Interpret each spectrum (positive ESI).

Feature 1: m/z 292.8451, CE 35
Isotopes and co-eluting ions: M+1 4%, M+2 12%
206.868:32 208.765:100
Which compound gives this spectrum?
Reads as inorganic or metal-containing ion. Retention 651 s.

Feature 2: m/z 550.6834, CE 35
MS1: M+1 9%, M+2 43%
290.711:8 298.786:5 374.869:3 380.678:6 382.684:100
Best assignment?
Reads as inorganic or metal-containing ion. Retention 657 s.

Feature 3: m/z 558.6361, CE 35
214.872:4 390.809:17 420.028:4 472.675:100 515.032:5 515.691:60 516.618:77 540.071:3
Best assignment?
Reads as inorganic or metal-containing ion. Retention 659 s.

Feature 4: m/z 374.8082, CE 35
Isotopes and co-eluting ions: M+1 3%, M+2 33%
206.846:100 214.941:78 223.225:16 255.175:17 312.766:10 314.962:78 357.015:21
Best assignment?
Reads as inorganic or metal-containing ion. Retention 664 s.

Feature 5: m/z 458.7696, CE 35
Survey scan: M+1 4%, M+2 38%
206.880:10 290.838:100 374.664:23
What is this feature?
Reads as inorganic or metal-containing ion. Retention 666 s.

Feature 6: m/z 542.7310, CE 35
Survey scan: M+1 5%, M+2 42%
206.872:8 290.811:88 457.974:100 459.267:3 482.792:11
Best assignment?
Reads as inorganic or metal-containing ion. Retention 667 s.

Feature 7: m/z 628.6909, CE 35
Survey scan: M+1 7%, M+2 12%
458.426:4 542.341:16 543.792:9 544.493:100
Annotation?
Reads as inorganic or metal-containing ion. This scan alone may not settle the call. Retention 668 s.

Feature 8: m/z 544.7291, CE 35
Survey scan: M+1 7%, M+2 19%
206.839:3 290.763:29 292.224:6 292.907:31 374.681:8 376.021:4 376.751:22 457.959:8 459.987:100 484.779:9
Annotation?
Reads as inorganic or metal-containing ion. Retention 671 s.

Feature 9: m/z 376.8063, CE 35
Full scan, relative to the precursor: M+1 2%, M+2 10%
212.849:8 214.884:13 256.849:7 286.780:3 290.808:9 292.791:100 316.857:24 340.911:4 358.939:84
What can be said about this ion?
Reads as inorganic or metal-containing ion. Retention 674 s.

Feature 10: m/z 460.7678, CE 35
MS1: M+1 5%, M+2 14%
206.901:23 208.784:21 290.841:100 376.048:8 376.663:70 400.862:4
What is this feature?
Reads as inorganic or metal-containing ion. Retention 677 s.

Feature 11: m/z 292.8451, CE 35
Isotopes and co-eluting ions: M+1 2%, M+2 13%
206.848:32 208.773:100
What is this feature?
Reads as inorganic or metal-containing ion. Retention 677 s.

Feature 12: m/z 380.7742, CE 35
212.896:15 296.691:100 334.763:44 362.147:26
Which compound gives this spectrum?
Reads as inorganic or metal-containing ion. Retention 681 s.

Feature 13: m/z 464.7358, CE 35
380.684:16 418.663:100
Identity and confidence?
Reads as inorganic or metal-containing ion. This scan alone may not settle the call. Retention 681 s.

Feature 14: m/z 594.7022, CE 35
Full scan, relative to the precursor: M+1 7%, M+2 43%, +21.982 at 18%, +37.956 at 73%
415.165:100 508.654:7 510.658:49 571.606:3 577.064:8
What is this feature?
Reads as inorganic or metal-containing ion. This scan alone may not settle the call. Retention 682 s.

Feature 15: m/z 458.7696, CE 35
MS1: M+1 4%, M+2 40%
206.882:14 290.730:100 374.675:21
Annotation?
Reads as inorganic or metal-containing ion. Retention 687 s.

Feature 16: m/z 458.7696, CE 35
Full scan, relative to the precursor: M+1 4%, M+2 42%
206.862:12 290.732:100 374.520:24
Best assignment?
Reads as inorganic or metal-containing ion. This scan alone may not settle the call. Retention 688 s.

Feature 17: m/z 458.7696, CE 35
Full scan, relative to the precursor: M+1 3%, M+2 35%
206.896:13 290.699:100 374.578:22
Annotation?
Reads as inorganic or metal-containing ion. This scan alone may not settle the call. Retention 689 s.

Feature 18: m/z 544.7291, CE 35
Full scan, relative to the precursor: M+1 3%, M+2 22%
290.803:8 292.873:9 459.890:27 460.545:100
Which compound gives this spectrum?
Reads as inorganic or metal-containing ion. Retention 693 s.

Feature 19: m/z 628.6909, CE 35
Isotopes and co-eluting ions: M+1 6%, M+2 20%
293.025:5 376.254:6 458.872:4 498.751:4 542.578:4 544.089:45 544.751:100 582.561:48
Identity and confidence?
Reads as inorganic or metal-containing ion. Retention 694 s.

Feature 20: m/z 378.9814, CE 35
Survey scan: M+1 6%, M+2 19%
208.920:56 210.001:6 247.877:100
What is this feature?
Reads as inorganic or metal-containing ion. Retention 698 s.

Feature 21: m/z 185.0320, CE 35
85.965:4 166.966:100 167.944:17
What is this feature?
Reads as inorganic or metal-containing ion. The spectrum may be mixed. Retention 702 s.

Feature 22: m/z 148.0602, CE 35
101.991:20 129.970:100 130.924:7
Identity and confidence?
Tentative composition C5H10NO4+. Some main peaks are unassigned, so the spectrum may be mixed. Retention 722 s.

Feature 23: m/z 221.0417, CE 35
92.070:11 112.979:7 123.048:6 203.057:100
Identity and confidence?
Tentative composition C6H14KO6+. Another ion of the same compound would help confirm this. Some main peaks are unassigned, so the spectrum may be mixed. Retention 730 s.

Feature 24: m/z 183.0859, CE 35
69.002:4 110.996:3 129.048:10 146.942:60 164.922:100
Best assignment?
Ion formula C6H15O6+; adduct and structure open. This scan alone may not settle the call. Some main peaks are unassigned, so the spectrum may be mixed. The spectrum may be mixed. Retention 731 s.

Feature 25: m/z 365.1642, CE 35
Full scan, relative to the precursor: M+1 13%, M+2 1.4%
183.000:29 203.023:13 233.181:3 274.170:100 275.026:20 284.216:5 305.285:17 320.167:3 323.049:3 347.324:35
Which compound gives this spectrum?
Tentative composition C12H29O12+. Another ion of the same compound would help confirm this. Some main peaks are unassigned, so the spectrum may be mixed. Retention 735 s.

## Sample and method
Listed for the study as a whole: Petroselinum crispum, blank sample
Acquired on: LTQ-FT (Thermo Fisher Scientific)
Sample: treatment: greenhouse grown, 34S labeled; cultivar: Paramount; tissue: shoot; organism: Petroselinum crispum
Title: LC-MS analysis of parsley
Repository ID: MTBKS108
